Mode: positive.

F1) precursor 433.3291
98.984;623
138.064;31
149.023;999 = C8H5O3+
167.033;32
205.145;30
208.952;106
210.949;105
229.235;27
240.729;28
331.092;31
Identity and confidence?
Ion formula probably C27H45O4+. (p = 0.58). Retention 2457 s.
Possible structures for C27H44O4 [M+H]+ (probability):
  16% 2-O-decyl 1-O-nonyl benzene-1,2-dicarboxylate, CCCCCCCCCCOC(=O)c1ccccc1C(=O)OCCCCCCCCC
  84% not listed

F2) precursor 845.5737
121.886;60
184.073;223 = C5H15NO4P+
217.159;159 = C15H21O+
219.173;999 = C15H23O+
260.162;62
271.278;53
283.764;57
346.179;121
347.186;68
386.331;52
Best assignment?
A weak lead: PC 40:9, C48H78NO8P, [M+NH4]+. A better scan would help confirm this. (p = 0.64). Retention 2460 s.

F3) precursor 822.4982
270.111;35
325.100;75
368.124;263
382.132;123
386.126;175
586.312;999
588.282;40
604.317;481 = C38H45NaO5+•
765.425;52
766.446;349
Which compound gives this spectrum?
C48H69N3NaO7+; most likely C48H69N3O7 as [M+Na]+. No structure assigned. A better scan would help confirm this. (p = 0.83). Retention 2463 s.
Possible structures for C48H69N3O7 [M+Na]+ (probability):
  5% CC(C)(C)c1cc(Cn2c(=O)n(Cc3cc(C(C)(C)C)c(O)c(C(C)(C)C)c3)c(=O)n(Cc3cc(C(C)(C)C)c(O)c(C(C)(C)CO)c3)c2=O)cc(C(C)(C)C)c1O (in silico)
  3% CC(C)(C)c1cc(Cn2c(=O)n(Cc3cc(C(C)(C)C)c(O)c(C(C)(C)C)c3)c(=O)n(C(O)c3cc(C(C)(C)C)c(O)c(C(C)(C)C)c3)c2=O)cc(C(C)(C)C)c1O (in silico)
  3% CC(C)(C)c1cc(Cn2c(=O)n(Cc3cc(C(C)(C)C)c(O)c(C(C)(C)C)c3)c(=O)n(Cc3cc(C(C)(C)C)c(O)c(C(C)(C)C)c3O)c2=O)cc(C(C)(C)C)c1O (in silico)
  89% not listed

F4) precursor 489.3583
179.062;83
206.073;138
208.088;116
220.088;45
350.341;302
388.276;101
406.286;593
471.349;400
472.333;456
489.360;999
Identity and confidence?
Tentative formulas, best first: C30H50ClN2O+ (score 0.27, explains 100%). Losses from the precursor: NH3 to 472.333, H2O to 471.349. Retention 2479 s.

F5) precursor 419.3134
109.102;37
119.934;31
128.122;40
128.953;120
149.023;999 = C8H5O3+
153.054;136 = C8H9O3+
170.057;36
214.814;28
214.824;30
333.160;34
Annotation?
C26H43O4+; most likely C26H42O4 as [M+H]+. No structure assigned. Class: Benzene and substituted derivatives. (p = 0.88). Retention 2485 s.
Possible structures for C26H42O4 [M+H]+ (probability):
  30% Diisononyl phthalate, CC(C)CCCCCCOC(=O)c1ccccc1C(=O)OCCCCCCC(C)C
  4% Dinonyl phthalate, CCCCCCCCCOC(=O)c1ccccc1C(=O)OCCCCCCCCC
  3% 2-octadecoxycarbonylbenzoic acid, CCCCCCCCCCCCCCCCCCOC(=O)c1ccccc1C(=O)O
  63% not listed

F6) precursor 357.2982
95.084;64
115.039;999 = C5H7O3+
128.953;317
133.102;70
164.956;132
209.079;78
241.811;177
287.006;166
299.865;199
357.300;156 = precursor
Which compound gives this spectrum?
C21H41O4+; most likely C21H40O4 as [M+H]+. No structure assigned. Class: Fatty Acyls. (p = 0.72). Retention 2496 s.
Possible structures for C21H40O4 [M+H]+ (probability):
  6% 5-hexadecoxy-5-oxopentanoic acid, CCCCCCCCCCCCCCCCOC(=O)CCCC(=O)O
  4% bis(2-ethylhexyl) pentanedioate, CCCCC(CC)COC(=O)CCCC(=O)OCC(CC)CCCC
  90% not listed

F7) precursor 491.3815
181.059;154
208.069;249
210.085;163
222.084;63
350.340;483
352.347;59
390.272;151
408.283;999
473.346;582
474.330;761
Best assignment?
Ion formula probably C29H51N2O4+. A better scan would help confirm this. Some main peaks are unassigned, so the spectrum may be mixed. Retention 2498 s.

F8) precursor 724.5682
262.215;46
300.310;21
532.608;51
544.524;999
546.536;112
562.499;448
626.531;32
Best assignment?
Composition C42H78NO8+; not identified further. A better scan would help confirm this. Retention 2505 s.

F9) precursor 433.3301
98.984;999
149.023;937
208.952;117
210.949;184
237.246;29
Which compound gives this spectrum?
Ion formula probably C27H45O4+. Some main peaks are unassigned, so the spectrum may be mixed. Retention 2523 s.

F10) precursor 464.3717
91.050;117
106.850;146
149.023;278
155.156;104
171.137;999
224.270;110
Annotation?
Tentative formulas, best first: C28H50NO4+ (score 0.60, explains 53%). Top candidate: [M+H]+ of C28H49NO4. Under C28H50NO4+: main product ions: 171.137 C10H19O2+, 149.023 C8H5O3+. Retention 2538 s.

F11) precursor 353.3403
95.085;150 = C7H11+
97.101;140 = C7H13+
109.101;229 = C8H13+
111.117;157 = C8H15+
123.116;164 = C9H15+
128.953;228
137.131;78
149.133;96 = C11H17+
151.148;58 = C11H19+
285.278;999 = C18H37O2+ (C5H8 lost)
Best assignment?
C23H45O2+; most likely C23H44O2 as [M+H]+. No structure assigned. (p = 0.88). Retention 2559 s.

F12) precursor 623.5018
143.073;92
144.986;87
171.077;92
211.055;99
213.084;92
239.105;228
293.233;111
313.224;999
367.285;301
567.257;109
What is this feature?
Composition C41H67O4+; not identified further. A better scan would help confirm this. Some main peaks are unassigned, so the spectrum may be mixed. Retention 2566 s.

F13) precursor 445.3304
97.101;110 = C7H13+
128.953;93
149.023;999 = C8H5O3+
206.072;111
341.017;93
359.026;155
362.262;142
364.109;71
372.994;76
428.311;169
What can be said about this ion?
Ion formula probably C28H45O4+. A better scan would help confirm this. (p = 0.66). Retention 2568 s.

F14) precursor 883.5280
293.226;217 = C22H29+
294.228;263
311.236;563 = C22H31O+
312.239;431
313.273;906 = C19H37O3+
314.277;447
367.260;610 = C18H40O5P+
368.264;694
624.505;784
797.502;999
What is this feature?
Composition C47H80O13P+; not identified further. Class: Glycerophospholipids. (p = 0.92). Retention 2573 s.

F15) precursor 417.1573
147.116;999 = C11H15+
161.132;102 = C12H17+
165.031;78
215.142;140 = C15H19O+
223.051;166 = C11H12O3P+
229.002;861 = C5H11O6P2+
279.114;81 = C15H20O3P+
305.033;113 = C11H15O6P2+
361.095;223 = C15H23O6P2+ (C4H8 lost)
417.158;995 = precursor
Annotation?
Tentatively CC(C)(C)c1ccc(OP2OCC3(COP(O)OC3)CO2)c(C(C)(C)C)c1 or a related isomer (C19H30O6P2, [M+H]+). (p = 0.51). Retention 2577 s.
Possible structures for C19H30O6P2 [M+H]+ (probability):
  35% CC(C)(C)c1ccc(OP2OCC3(COP(O)OC3)CO2)c(C(C)(C)C)c1
  65% not listed

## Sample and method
Organism: Mus musculus
Mass spectrometer: LTQ Orbitrap Velos
Sample metadata: treatment: wild-type West Nile virus; material: brain cortex; time: 4 days; extract: MPLEx chloroform/methanol, lipid phase; strain: C57BL/6J; method: LC-MS/MS lipidomics, positive mode, C18 150 mm
Title: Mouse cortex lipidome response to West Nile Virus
Tags: omics, lipidomics, WNV
